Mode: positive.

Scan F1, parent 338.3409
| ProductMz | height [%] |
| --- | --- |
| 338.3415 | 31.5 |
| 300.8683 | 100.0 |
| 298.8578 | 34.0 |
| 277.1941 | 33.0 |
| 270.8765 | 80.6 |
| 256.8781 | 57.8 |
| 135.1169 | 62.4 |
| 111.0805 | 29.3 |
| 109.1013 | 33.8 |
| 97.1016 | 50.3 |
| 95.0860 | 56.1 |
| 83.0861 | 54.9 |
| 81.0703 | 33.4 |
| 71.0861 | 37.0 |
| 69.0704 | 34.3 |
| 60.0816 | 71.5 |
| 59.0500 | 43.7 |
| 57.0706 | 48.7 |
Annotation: Ion formula C22H44NO+; adduct and structure open. Confidence 0.99. tR 49.5 min.
Peak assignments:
- 338.3415 = precursor
- 135.1169 = C10H15+
- 111.0805 = C7H11O+
- 109.1013 = C8H13+
- 97.1016 = C7H13+
- 95.0860 = C7H11+
- 83.0861 = C6H11+
- 81.0703 = C6H9+
- 71.0861 = C5H11+
- 69.0704 = C5H9+
- 60.0816 = C3H10N+
- 59.0500 = C3H7O+
- 57.0706 = C4H9+

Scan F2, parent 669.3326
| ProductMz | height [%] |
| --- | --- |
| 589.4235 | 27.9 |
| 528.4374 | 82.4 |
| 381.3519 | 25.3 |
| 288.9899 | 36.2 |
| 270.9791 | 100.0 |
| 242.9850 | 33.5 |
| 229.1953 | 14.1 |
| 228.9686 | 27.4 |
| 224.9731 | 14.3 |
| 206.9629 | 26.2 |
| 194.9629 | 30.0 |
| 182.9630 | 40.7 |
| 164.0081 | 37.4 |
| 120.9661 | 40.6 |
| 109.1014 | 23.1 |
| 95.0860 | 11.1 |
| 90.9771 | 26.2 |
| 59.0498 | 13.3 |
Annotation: Small ions: 109.1014 C8H13+, 95.0860 C7H11+, 59.0498 C3H7O+. tR 49.5 min.

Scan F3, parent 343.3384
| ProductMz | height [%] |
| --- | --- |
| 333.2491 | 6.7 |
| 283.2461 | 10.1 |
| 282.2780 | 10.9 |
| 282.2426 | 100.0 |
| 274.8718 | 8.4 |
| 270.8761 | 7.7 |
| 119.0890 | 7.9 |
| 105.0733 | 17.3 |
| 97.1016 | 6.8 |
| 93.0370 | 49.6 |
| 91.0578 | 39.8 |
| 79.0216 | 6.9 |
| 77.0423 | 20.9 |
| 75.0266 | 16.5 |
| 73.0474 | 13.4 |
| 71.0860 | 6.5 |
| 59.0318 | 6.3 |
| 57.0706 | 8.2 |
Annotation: Small ions: 97.1016 C7H13+, 71.0860 C5H11+. tR 49.5 min.

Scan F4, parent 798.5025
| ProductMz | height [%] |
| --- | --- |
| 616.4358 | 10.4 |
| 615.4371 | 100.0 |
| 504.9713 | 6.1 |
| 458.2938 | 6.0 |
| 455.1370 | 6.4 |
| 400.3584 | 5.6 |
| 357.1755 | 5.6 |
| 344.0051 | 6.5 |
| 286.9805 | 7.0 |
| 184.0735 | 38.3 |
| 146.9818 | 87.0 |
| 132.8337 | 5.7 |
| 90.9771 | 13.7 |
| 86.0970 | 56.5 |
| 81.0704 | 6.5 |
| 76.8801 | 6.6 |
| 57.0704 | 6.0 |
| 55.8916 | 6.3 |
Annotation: C44H74NNaO8P+; most likely C44H74NO8P as [M+Na]+. No structure assigned. Likely class: Glycerophospholipids. Confidence 0.89. tR 49.5 min.
Peak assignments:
- 615.4371 = C32H65NaO7P+ (C12H9NO lost)
- 400.3584 = C27H46NO+
- 146.9818 = C2H5NaO4P+
- 86.0970 = C5H12N+
- 81.0704 = C6H9+
- 57.0704 = C4H9+

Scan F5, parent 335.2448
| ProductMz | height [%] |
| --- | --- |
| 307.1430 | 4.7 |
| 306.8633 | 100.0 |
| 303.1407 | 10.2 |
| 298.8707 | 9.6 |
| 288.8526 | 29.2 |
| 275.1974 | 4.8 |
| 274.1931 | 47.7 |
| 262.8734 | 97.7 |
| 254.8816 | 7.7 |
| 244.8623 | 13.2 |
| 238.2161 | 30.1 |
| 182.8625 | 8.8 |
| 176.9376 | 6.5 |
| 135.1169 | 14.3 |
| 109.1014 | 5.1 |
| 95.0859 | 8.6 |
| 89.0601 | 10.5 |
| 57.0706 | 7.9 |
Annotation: Small ions: 135.1169 C10H15+, 109.1014 C8H13+, 95.0859 C7H11+, 89.0601 C4H9O2+. tR 49.5 min.

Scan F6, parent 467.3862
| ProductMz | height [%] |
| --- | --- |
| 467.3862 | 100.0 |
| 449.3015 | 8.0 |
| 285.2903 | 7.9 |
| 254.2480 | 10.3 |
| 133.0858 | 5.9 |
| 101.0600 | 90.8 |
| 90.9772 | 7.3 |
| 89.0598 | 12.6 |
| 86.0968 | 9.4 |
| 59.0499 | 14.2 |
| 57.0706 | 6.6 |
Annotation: Small ions: 133.0858 C6H13O3+, 101.0600 C5H9O2+, 89.0598 C4H9O2+, 86.0968 C5H12N+. tR 49.6 min.

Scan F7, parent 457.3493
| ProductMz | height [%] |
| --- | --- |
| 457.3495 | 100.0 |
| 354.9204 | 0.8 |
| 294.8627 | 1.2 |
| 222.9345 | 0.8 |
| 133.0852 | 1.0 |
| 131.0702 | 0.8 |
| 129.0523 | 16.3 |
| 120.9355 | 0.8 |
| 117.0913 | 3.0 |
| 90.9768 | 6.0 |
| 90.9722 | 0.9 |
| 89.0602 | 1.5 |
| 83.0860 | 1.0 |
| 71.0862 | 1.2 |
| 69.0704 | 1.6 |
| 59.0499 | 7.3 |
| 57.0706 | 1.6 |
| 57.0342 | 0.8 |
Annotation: Small ions: 117.0913 C6H13O2+, 89.0602 C4H9O2+, 83.0860 C6H11+, 71.0862 C5H11+, 69.0704 C5H9+. tR 49.6 min.

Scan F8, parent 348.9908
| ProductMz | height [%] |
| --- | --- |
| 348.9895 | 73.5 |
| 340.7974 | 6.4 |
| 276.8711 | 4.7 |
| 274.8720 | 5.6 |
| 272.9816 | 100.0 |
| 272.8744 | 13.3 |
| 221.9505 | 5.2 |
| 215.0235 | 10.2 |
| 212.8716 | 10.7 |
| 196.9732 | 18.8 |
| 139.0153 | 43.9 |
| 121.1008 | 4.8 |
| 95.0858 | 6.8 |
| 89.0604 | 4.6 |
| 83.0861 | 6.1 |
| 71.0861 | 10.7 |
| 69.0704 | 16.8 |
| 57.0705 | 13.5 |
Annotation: Ion formula C9H18Cl3NaO4P+; adduct and structure open. tR 49.6 min.

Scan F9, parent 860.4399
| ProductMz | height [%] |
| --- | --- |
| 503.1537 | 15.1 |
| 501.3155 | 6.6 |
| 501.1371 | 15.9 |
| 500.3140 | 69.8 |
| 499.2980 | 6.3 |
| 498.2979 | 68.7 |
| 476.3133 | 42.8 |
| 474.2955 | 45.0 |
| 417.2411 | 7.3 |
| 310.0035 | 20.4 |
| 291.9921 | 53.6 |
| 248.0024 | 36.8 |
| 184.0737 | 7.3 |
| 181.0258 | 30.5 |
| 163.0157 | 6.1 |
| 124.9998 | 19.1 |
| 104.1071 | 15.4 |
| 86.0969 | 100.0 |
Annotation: Small ions: 104.1071 C5H14NO+, 86.0969 C5H12N+. Often a marker: 104.1071 (choline); isomers are possible. tR 49.7 min.

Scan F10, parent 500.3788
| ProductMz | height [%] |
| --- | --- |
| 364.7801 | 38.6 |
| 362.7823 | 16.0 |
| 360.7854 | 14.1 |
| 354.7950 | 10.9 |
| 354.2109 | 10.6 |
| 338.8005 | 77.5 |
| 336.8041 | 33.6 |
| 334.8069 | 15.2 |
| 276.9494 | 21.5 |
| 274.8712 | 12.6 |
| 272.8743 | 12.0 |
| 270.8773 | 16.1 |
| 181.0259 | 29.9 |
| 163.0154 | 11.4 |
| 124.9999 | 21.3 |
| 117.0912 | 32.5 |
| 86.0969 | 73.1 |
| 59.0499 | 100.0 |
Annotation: Best ion formula, uncertain: C24H54NO9+. Much of the strong signal is not assigned to this ion. tR 49.7 min.

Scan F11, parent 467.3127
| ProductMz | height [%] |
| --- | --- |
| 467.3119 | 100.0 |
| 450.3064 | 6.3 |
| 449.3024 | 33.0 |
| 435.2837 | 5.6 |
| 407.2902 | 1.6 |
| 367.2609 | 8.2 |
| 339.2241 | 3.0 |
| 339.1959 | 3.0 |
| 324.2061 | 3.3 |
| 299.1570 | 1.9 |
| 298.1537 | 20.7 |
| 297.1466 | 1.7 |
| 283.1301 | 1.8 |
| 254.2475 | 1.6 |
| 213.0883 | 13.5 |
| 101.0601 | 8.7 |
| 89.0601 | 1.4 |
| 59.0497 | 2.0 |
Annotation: Best ion formula, uncertain: C28H44NaO4+. tR 49.7 min.

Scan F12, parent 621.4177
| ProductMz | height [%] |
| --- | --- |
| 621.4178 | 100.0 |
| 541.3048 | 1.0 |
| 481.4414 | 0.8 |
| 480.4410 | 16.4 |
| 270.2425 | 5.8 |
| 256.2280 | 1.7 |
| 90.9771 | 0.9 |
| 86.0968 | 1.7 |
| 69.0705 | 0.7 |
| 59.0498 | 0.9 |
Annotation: Small ions: 86.0968 C5H12N+, 59.0498 C3H7O+. tR 49.8 min.

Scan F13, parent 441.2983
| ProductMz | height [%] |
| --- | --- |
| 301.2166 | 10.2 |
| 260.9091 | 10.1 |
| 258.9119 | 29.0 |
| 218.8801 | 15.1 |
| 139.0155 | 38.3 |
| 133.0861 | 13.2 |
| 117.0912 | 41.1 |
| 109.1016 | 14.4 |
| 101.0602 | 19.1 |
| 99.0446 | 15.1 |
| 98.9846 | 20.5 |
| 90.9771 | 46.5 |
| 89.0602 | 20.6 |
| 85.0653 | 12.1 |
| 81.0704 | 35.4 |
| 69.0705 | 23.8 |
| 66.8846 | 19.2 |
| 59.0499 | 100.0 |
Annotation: Small ions: 133.0861 C6H13O3+, 117.0912 C6H13O2+, 109.1016 C8H13+, 101.0602 C5H9O2+, 99.0446 C5H7O2+, 89.0602 C4H9O2+, 85.0653 C5H9O+, 81.0704 C6H9+, 69.0705 C5H9+. Often a marker: 89.0602 (polyethylene glycol unit); isomers are possible. tR 49.8 min.

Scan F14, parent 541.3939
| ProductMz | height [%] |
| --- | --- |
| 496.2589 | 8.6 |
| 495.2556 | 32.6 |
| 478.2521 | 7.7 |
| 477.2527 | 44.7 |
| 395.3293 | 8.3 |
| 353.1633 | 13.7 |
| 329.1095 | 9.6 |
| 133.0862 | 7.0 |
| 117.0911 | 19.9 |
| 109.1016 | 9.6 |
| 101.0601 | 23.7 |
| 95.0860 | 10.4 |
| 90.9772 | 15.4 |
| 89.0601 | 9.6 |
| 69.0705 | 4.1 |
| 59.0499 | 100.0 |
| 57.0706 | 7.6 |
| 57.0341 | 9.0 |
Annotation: [M+H]+ of C27H56O10; probably PPG (9), CC(O)COC(C)COC(C)COC(C)COC(C)COC(C)COC(C)COC(C)COC(C)CO or a near isomer. Likely class: Organooxygen compounds. Confidence 0.77. tR 49.8 min.
Chance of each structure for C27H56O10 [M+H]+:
- PPG (9), CC(O)COC(C)COC(C)COC(C)COC(C)COC(C)COC(C)COC(C)COC(C)CO: 0.26
- other: 0.74
Peak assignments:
- 133.0862 = C6H13O3+
- 117.0911 = C6H13O2+
- 109.1016 = C8H13+
- 101.0601 = C5H9O2+
- 95.0860 = C7H11+
- 89.0601 = C4H9O2+
- 69.0705 = C5H9+
- 59.0499 = C3H7O+
- 57.0706 = C4H9+
- 57.0341 = C3H5O+

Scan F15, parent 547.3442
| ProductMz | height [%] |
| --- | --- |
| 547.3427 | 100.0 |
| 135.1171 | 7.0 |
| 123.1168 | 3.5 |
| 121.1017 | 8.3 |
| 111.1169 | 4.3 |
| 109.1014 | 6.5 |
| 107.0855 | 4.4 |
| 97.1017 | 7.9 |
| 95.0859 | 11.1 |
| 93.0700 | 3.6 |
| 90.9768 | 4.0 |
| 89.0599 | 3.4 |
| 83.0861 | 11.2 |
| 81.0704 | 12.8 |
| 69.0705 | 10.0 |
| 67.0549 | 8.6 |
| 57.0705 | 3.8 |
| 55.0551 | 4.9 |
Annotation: Small ions: 135.1171 C10H15+, 123.1168 C9H15+, 121.1017 C9H13+, 111.1169 C8H15+, 109.1014 C8H13+, 107.0855 C8H11+, 97.1017 C7H13+, 95.0859 C7H11+, 93.0700 C7H9+, 89.0599 C4H9O2+, 83.0861 C6H11+, 81.0704 C6H9+, 69.0705 C5H9+, 67.0549 C5H7+, 57.0705 C4H9+. Often a marker: 89.0599 (polyethylene glycol unit); isomers are possible. tR 49.8 min.

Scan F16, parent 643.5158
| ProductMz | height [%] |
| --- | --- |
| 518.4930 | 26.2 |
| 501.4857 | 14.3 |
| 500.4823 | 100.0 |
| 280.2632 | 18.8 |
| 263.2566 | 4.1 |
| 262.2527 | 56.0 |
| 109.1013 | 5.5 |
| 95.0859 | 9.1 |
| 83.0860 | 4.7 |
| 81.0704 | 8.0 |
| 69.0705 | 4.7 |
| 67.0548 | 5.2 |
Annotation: Ion formula C36H72N2O5P+; adduct and structure open. tR 49.9 min.

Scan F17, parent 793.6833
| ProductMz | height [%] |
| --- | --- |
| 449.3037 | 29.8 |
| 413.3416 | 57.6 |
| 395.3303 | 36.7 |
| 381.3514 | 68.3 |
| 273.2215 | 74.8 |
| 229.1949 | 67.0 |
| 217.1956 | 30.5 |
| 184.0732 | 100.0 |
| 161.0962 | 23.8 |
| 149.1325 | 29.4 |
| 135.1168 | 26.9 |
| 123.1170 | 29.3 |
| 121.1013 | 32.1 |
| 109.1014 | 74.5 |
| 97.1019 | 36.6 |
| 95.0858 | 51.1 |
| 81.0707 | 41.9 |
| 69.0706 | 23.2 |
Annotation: Small ions: 161.0962 C11H13O+, 149.1325 C11H17+, 135.1168 C10H15+, 123.1170 C9H15+, 121.1013 C9H13+, 109.1014 C8H13+, 97.1019 C7H13+, 95.0858 C7H11+. tR 49.9 min.

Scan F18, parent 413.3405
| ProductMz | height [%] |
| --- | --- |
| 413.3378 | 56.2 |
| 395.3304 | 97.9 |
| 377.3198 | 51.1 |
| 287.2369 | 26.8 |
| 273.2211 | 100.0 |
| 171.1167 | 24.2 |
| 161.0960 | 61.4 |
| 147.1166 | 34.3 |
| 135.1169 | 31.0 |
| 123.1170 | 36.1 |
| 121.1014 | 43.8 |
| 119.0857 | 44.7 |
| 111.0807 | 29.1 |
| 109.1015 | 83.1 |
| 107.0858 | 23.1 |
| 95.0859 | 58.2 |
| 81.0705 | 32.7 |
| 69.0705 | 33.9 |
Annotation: Mass differences fit H2O to 395.3304, 2 H2O to 377.3198. Small ions: 161.0960 C11H13O+, 135.1169 C10H15+, 123.1170 C9H15+, 121.1014 C9H13+, 119.0857 C9H11+, 111.0807 C7H11O+, 109.1015 C8H13+, 107.0858 C8H11+, 95.0859 C7H11+, 81.0705 C6H9+, 69.0705 C5H9+. tR 49.9 min.

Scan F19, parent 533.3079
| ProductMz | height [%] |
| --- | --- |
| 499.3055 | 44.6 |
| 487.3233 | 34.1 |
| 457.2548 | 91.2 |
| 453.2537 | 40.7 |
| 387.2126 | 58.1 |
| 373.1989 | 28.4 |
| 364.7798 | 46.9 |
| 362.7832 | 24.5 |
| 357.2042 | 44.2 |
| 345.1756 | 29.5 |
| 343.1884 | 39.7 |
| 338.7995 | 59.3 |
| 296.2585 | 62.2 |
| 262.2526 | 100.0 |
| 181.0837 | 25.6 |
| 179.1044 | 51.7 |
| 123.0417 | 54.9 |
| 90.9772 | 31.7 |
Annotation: Not annotated. tR 49.9 min.

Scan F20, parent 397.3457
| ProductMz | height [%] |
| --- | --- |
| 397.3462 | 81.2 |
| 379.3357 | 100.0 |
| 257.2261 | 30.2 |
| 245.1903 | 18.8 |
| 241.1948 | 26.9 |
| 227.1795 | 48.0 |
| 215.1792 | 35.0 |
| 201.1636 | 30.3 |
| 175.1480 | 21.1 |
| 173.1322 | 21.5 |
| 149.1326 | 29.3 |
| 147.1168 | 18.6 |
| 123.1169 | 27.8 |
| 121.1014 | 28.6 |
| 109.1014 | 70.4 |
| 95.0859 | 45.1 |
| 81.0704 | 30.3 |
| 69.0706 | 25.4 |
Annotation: Mass differences fit H2O to 379.3357. Small ions: 149.1326 C11H17+, 147.1168 C11H15+, 123.1169 C9H15+, 121.1014 C9H13+, 109.1014 C8H13+, 95.0859 C7H11+, 81.0704 C6H9+, 69.0706 C5H9+. tR 49.9 min.

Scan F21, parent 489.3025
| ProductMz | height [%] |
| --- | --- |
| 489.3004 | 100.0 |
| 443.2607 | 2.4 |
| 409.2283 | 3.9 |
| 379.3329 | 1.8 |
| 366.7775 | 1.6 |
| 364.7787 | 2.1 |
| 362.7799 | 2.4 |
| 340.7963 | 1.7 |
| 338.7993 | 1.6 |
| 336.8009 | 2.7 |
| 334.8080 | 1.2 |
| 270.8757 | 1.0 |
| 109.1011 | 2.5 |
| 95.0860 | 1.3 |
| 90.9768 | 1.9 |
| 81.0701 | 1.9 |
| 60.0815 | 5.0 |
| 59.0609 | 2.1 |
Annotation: Small ions: 109.1011 C8H13+, 95.0860 C7H11+, 81.0701 C6H9+, 59.0609 C2H7N2+. tR 49.9 min.

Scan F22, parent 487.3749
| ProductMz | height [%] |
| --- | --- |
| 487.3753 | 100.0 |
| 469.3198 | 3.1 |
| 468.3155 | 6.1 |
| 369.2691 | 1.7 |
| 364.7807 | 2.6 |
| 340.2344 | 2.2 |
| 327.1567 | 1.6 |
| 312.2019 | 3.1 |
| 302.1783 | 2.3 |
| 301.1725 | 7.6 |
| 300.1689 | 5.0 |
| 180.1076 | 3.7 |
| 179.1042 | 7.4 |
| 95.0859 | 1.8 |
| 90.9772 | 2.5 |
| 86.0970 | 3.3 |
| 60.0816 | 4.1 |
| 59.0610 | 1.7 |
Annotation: Small ions: 95.0859 C7H11+, 86.0970 C5H12N+, 59.0610 C2H7N2+. Often a marker: 86.0970 (leucine or isoleucine immonium); isomers are possible. tR 49.9 min.

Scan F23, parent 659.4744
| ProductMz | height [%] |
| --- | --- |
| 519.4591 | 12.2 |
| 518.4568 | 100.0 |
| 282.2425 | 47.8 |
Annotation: Probably PE-Cer 33:3;O3, C35H67N2O7P, as [M+H]+. Confidence 0.74. tR 49.9 min.
Peak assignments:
- 518.4568 = C33H60NO3+ (C2H8NO4P lost)

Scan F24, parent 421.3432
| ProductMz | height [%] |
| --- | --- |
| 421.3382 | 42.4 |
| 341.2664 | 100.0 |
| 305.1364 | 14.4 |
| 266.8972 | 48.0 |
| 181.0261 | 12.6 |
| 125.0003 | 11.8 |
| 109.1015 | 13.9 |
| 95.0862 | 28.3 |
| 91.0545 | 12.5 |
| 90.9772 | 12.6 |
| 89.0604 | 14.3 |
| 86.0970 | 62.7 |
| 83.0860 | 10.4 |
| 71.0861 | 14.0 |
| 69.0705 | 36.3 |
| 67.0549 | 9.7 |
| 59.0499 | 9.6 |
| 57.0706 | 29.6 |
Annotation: Small ions: 109.1015 C8H13+, 95.0862 C7H11+, 91.0545 C7H7+, 89.0604 C4H9O2+, 86.0970 C5H12N+, 83.0860 C6H11+, 71.0861 C5H11+, 69.0705 C5H9+, 67.0549 C5H7+. tR 49.9 min.

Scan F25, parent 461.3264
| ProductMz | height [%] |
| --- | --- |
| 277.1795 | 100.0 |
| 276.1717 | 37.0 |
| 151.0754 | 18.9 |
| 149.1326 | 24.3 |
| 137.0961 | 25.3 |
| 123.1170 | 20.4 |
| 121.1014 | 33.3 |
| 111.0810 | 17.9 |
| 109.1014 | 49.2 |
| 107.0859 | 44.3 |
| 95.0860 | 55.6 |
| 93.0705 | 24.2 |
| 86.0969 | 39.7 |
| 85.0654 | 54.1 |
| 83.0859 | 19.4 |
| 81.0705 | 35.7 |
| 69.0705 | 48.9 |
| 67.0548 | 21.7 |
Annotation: Small ions: 149.1326 C11H17+, 137.0961 C9H13O+, 123.1170 C9H15+, 121.1014 C9H13+, 111.0810 C7H11O+, 109.1014 C8H13+, 107.0859 C8H11+, 95.0860 C7H11+, 93.0705 C7H9+, 86.0969 C5H12N+, 85.0654 C5H9O+, 83.0859 C6H11+, 81.0705 C6H9+, 69.0705 C5H9+, 67.0548 C5H7+. Often a marker: 86.0969 (leucine or isoleucine immonium); isomers are possible. tR 49.9 min.

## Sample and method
Organism: Bathymodiolus brooksi
MS platform: Q Exactive
Preparation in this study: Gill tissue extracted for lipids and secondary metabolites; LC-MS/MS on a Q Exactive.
Material: gill tissue
Project: Bathymodiolus comp
Repository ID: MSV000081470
